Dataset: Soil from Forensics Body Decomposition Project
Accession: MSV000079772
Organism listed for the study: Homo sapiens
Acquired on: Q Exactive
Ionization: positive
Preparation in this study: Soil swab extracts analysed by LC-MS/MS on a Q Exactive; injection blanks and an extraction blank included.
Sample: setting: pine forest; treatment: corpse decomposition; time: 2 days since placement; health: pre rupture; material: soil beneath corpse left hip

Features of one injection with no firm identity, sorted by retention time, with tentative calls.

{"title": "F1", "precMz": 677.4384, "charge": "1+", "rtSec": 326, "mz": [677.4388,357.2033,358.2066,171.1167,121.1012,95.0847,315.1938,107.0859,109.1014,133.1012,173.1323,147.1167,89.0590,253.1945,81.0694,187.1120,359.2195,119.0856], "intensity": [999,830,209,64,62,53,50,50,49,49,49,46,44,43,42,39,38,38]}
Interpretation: By mass alone: 173.1323 C13H17+, 171.1167 C13H15+, 147.1167 C11H15+, 133.1012 C10H13+, 121.1012 C9H13+, 109.1014 C8H13+, 107.0859 C8H11+, 81.0694 C6H9+. Ranked ion formulas (unconfirmed): C35H66O10P+ 0.41. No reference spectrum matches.

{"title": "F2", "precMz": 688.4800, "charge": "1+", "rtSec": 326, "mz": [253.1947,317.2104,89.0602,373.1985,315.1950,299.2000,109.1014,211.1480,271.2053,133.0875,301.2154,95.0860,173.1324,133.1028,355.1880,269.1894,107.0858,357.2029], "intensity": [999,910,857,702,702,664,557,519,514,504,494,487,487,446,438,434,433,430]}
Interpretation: By mass alone: 173.1324 C13H17+, 109.1014 C8H13+, 107.0858 C8H11+, 95.0860 C7H11+, 89.0602 C4H9O2+. Commonly read as 89.0602 (polyethylene glycol unit), though other structures fit. No formula scored well. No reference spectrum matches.

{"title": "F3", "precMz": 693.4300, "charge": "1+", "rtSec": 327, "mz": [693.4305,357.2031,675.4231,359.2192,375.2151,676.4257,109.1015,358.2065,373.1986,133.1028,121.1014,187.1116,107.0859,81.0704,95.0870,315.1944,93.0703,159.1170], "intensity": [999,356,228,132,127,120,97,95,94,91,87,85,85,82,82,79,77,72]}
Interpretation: Neutral losses: H2O to 675.4231. By mass alone: 159.1170 C12H15+, 121.1014 C9H13+, 109.1015 C8H13+, 107.0859 C8H11+, 93.0703 C7H9+, 81.0704 C6H9+. No formula scored well. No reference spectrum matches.
